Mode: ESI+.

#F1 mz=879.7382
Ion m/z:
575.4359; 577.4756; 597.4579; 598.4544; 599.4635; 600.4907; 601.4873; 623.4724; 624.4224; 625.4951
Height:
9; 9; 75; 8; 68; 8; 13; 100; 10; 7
Tentative composition C55H100NaO6+. This scan alone may not settle the call. It comes off at 27.8 min.

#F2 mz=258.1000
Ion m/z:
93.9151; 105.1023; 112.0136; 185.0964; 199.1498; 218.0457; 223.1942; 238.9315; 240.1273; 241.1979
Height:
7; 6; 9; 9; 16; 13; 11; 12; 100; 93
Low-mass fragments fit 105.1023 C4H13N2O+. It comes off at 30.9 min.

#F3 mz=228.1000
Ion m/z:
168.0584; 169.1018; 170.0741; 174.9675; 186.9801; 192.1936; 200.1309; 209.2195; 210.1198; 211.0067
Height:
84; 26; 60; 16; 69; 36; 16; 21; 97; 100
No annotation. It comes off at 33.9 min.

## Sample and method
Organism or sample type: Homo sapiens
MS platform: LTQ Velos ETD
Method: LC-MS/MS lipidomics, positive mode
Clinical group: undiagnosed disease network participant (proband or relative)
Material: blood plasma
Study: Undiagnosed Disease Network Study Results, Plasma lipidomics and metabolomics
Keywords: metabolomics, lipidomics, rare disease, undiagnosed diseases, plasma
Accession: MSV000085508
